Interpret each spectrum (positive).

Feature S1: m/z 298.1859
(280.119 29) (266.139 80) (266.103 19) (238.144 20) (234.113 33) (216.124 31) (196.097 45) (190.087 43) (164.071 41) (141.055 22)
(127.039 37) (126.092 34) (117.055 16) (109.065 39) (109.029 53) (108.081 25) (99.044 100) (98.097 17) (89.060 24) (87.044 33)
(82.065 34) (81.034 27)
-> Tentative composition C12H28NO7+. Eluted at 3.9 min.
Assigned peaks: m/z 81.034 C5H5O+; m/z 87.044 C4H7O2+; m/z 89.060 C4H9O2+; m/z 99.044 C5H7O2+; m/z 109.029 C6H5O2+; m/z 109.065 C7H9O+; m/z 117.055 C5H9O3+; m/z 127.039 C6H7O3+; m/z 141.055 C7H9O3+; m/z 196.097 C10H14NO3+; m/z 216.124 C10H18NO4+

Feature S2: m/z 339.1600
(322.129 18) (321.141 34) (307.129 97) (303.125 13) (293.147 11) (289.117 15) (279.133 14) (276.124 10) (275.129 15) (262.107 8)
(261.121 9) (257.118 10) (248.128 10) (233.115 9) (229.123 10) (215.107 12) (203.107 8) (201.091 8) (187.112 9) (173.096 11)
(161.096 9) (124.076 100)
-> Likely calcium adduct ion: CaC15H27N2O4+. Eluted at 4.0 min.

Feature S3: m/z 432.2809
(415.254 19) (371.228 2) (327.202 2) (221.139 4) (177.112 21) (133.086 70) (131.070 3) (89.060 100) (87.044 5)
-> Likely Nonaethylene glycol, OCCOCCOCCOCCOCCOCCOCCOCCOCCO (C18H38O10, [M+NH4]+). Likely class: Organooxygen compounds. Eluted at 3.8 min.
Assigned peaks: m/z 87.044 C4H7O2+; m/z 89.060 C4H9O2+ (*CCOCCO); m/z 133.086 C6H13O3+ (*CCOCCOCCO); m/z 177.112 C8H17O4+ (*CCOCCOCCOCCO); m/z 415.254 C18H39O10+
Ranked candidates for C18H38O10 [M+NH4]+: Nonaethylene glycol, OCCOCCOCCOCCOCCOCCOCCOCCOCCO: 0.88; something else: 0.12

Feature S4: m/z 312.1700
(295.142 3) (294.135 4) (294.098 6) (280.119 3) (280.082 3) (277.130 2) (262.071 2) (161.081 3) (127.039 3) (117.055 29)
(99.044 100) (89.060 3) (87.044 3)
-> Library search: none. Formula candidates: C18H22N3O2+ 0.12. Small ions: 117.055 C5H9O3+, 99.044 C5H7O2+. Eluted at 3.9 min.

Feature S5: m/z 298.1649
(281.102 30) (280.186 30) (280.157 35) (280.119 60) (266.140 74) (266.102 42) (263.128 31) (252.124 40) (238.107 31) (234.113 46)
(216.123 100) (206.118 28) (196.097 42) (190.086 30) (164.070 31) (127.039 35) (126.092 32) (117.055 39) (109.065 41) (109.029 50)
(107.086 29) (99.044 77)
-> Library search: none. Formula candidates: C15H24NO5+ 0.85. Under C15H24NO5+: fragments: 266.140 C14H20NO4+, 263.128 C15H19O4+, 252.124 C13H18NO4+, 234.113 C13H16NO3+, 216.123 C10H18NO4+, 206.118 C12H16NO2+, 196.097 C10H14NO3+, 164.070 C9H10NO2+, 127.039 C6H7O3+, 126.092 C7H12NO+, 117.055 C5H9O3+, 109.065 C7H9O+, 109.029 C6H5O2+, 107.086 C8H11+, 99.044 C5H7O2+. Mass differences fit CH4O to 266.140, H2O + NH3 to 263.128, C2H6O to 252.124. Eluted at 3.9 min.

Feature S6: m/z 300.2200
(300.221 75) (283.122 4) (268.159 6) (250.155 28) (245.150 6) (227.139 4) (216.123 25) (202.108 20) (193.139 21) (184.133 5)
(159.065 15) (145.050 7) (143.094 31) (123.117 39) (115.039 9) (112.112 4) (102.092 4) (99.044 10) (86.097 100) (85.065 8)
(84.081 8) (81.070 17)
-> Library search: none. No confident formula. Small ions: 123.117 C9H15+, 99.044 C5H7O2+, 86.097 C5H12N+, 85.065 C5H9O+, 84.081 C5H10N+, 81.070 C6H9+. Eluted at 3.8 min.

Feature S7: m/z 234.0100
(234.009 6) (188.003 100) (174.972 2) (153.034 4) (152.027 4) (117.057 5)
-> Likely formula C9H9Cl2NO2 ([M+H]+, ion C9H10Cl2NO2+). Eluted at 4.0 min.
Assigned peaks: m/z 152.027 C8H7ClN+; m/z 188.003 C8H8Cl2N+; m/z 234.009 precursor
Ranked candidates for C9H9Cl2NO2 [M+H]+: 2-amino-3-(2,4-dichlorophenyl)propanoic acid, NC(Cc1ccc(Cl)cc1Cl)C(=O)O: 0.16; 2-amino-3-(3,4-dichlorophenyl)propanoic acid, NC(Cc1ccc(Cl)c(Cl)c1)C(=O)O: 0.11; 2-(2,6-dichlorophenyl)-2-(methylamino)acetic acid, CNC(C(=O)O)c1c(Cl)cccc1Cl: 0.03; something else: 0.70

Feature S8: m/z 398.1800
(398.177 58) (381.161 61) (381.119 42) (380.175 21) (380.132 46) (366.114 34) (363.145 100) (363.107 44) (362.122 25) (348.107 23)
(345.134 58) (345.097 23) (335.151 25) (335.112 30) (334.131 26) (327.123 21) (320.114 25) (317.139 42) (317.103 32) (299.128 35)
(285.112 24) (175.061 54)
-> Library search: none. No confident formula. Eluted at 3.9 min.

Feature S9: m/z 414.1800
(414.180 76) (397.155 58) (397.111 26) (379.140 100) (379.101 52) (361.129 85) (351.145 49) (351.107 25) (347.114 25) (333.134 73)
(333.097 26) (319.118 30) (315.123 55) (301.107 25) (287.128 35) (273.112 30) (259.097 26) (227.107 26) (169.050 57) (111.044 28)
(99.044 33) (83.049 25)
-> Reads as metal adduct ion. Eluted at 3.9 min.

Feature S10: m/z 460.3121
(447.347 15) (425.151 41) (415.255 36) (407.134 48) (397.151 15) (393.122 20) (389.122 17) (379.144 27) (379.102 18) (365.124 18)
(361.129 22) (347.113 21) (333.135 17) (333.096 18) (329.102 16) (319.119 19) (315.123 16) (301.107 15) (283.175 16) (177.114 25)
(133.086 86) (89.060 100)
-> Tentative composition C20H46NO10+. A better scan would help confirm this. Much of the strong signal is not assigned to this ion. Eluted at 3.9 min.

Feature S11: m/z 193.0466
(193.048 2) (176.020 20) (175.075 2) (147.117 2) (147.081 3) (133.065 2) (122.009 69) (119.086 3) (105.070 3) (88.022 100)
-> Likely (3-amino-3-oxopropyl) N,N-dimethylcarbamodithioate, CN(C)C(=S)SCCC(N)=O (C6H12N2OS2, [M+H]+). Likely class: Carboxylic acids and derivatives. Eluted at 3.9 min.
Assigned peaks: m/z 88.022 C3H6NS+; m/z 122.009 C3H8NS2+; m/z 176.020 C6H10NOS2+; m/z 193.048 precursor
Ranked candidates for C6H12N2OS2 [M+H]+: (3-amino-3-oxopropyl) N,N-dimethylcarbamodithioate, CN(C)C(=S)SCCC(N)=O: 0.71; something else: 0.29

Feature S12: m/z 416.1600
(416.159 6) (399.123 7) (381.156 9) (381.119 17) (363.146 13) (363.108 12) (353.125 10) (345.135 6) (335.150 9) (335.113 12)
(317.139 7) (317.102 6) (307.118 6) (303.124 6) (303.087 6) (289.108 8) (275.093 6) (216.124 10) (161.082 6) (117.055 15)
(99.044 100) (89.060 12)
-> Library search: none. No confident formula. Small ions: 117.055 C5H9O3+, 99.044 C5H7O2+, 89.060 C4H9O2+. Eluted at 3.9 min.

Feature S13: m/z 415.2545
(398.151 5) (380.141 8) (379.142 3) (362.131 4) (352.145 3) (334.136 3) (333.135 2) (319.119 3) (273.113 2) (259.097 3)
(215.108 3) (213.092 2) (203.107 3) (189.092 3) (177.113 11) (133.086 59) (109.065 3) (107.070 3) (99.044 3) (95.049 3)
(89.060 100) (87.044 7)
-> Likely Nonaethylene glycol, OCCOCCOCCOCCOCCOCCOCCOCCOCCO (C18H38O10, [M+H]+). Likely class: Organooxygen compounds. Eluted at 3.9 min.
Assigned peaks: m/z 87.044 C4H7O2+; m/z 89.060 C4H9O2+ (*CCOCCO); m/z 133.086 C6H13O3+ (*CCOCCOCCO); m/z 177.113 C8H17O4+ (*CCOCCOCCOCCO)
Ranked candidates for C18H38O10 [M+H]+: Nonaethylene glycol, OCCOCCOCCOCCOCCOCCOCCOCCOCCO: 0.88; something else: 0.12

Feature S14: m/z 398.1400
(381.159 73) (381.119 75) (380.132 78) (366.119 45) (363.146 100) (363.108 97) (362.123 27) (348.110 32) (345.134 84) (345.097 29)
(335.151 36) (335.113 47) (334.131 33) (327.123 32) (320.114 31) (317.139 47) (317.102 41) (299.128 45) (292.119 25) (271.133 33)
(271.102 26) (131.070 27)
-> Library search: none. No confident formula. Small ions: 131.070 C6H11O3+. Eluted at 3.8 min.

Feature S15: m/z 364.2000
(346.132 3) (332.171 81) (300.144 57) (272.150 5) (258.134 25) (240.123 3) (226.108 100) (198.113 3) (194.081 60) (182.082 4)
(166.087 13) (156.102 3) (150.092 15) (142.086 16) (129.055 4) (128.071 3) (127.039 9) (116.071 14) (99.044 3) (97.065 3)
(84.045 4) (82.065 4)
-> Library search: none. No confident formula. Small ions: 150.092 C9H12NO+, 142.086 C7H12NO2+, 127.039 C6H7O3+, 116.071 C5H10NO2+. Eluted at 3.8 min.

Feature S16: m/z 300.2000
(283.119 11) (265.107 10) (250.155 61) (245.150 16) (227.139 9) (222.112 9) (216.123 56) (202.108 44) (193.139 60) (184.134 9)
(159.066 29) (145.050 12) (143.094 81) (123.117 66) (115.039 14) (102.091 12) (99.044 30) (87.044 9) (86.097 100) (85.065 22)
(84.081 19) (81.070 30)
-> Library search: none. No confident formula. Small ions: 123.117 C9H15+, 102.091 C5H12NO+, 99.044 C5H7O2+, 87.044 C4H7O2+, 86.097 C5H12N+, 85.065 C5H9O+, 84.081 C5H10N+, 81.070 C6H9+. Eluted at 3.8 min.

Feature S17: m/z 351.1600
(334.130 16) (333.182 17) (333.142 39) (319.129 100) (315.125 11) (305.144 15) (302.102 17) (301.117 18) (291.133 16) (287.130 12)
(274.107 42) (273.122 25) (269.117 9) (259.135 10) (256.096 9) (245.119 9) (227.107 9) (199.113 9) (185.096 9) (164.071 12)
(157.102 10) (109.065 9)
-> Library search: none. No confident formula. Small ions: 157.102 C12H13+, 109.065 C7H9O+. Eluted at 3.9 min.

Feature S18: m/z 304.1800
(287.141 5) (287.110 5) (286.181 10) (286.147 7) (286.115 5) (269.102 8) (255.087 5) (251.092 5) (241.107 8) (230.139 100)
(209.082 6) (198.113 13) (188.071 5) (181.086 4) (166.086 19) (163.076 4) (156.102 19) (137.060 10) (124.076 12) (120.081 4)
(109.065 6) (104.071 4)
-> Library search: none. No confident formula. Small ions: 156.102 C8H14NO2+, 124.076 C7H10NO+, 109.065 C7H9O+. Eluted at 3.8 min.

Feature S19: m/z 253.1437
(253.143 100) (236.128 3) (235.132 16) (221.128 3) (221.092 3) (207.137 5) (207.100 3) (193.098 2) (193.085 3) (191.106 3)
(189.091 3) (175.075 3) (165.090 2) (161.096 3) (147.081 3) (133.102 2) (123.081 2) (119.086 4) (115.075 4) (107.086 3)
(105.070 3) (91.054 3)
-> Composition C14H21O4+; not identified further. Eluted at 3.9 min.
Assigned peaks: m/z 91.054 C7H7+; m/z 105.070 C8H9+; m/z 107.086 C8H11+; m/z 115.075 C6H11O2+; m/z 119.086 C9H11+; m/z 123.081 C8H11O+; m/z 133.102 C10H13+; m/z 147.081 C10H11O+; m/z 161.096 C11H13O+; m/z 165.090 C10H13O2+; m/z 175.075 C11H11O2+; m/z 189.091 C12H13O2+; m/z 191.106 C12H15O2+; m/z 207.137 C13H19O2+; m/z 253.143 precursor

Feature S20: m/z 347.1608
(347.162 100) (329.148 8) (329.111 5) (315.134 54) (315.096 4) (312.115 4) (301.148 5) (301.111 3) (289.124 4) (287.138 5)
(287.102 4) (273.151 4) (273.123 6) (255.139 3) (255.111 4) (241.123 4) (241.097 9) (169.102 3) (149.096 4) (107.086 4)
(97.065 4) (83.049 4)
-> Likely formula C18H22N2O5 ([M+H]+, ion C18H23N2O5+). A better scan would help confirm this. Eluted at 3.8 min.
Assigned peaks: m/z 83.049 C5H7O+; m/z 97.065 C6H9O+; m/z 107.086 C8H11+; m/z 149.096 C10H13O+; m/z 169.102 C13H13+; m/z 241.097 C14H13N2O2+; m/z 241.123 C16H17O2+; m/z 315.134 C17H19N2O4+; m/z 347.162 precursor

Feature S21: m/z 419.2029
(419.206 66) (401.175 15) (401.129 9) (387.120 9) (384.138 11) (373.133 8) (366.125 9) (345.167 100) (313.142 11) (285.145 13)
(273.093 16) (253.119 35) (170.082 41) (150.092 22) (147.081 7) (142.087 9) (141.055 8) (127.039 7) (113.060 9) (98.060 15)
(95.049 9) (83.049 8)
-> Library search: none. Formula candidates: C18H31N2O9+ 0.40. Small ions: 170.082 C8H12NO3+, 150.092 C9H12NO+, 142.087 C7H12NO2+, 141.055 C7H9O3+, 127.039 C6H7O3+, 113.060 C6H9O2+, 98.060 C5H8NO+, 95.049 C6H7O+, 83.049 C5H7O+. Eluted at 3.8 min.

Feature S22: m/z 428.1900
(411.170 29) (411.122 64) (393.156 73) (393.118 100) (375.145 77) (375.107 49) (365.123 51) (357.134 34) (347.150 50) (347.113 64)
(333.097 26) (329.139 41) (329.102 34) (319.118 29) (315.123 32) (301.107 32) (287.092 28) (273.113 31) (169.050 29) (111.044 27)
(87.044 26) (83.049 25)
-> Likely formula C20H26O9 ([M+NH4]+, ion C20H30NO9+). Eluted at 4.0 min.
Assigned peaks: m/z 83.049 C5H7O+; m/z 87.044 C4H7O2+; m/z 111.044 C6H7O2+; m/z 169.050 C8H9O4+; m/z 301.107 C17H17O5+; m/z 315.123 C18H19O5+; m/z 319.118 C17H19O6+; m/z 329.102 C18H17O6+; m/z 329.139 C19H21O5+; m/z 333.097 C17H17O7+; m/z 347.113 C18H19O7+; m/z 347.150 C19H23O6+; m/z 357.134 C20H21O6+; m/z 365.123 C18H21O8+; m/z 375.145 C20H23O7+; m/z 393.156 C20H25O8+

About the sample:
Source given for the study: environmental samples
MS platform: Q Exactive
Study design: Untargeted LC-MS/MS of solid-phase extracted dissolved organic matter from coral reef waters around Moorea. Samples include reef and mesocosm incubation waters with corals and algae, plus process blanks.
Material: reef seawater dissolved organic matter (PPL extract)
Setting: coral reef, Moorea
Extract: solid-phase extraction (PPL)
Project: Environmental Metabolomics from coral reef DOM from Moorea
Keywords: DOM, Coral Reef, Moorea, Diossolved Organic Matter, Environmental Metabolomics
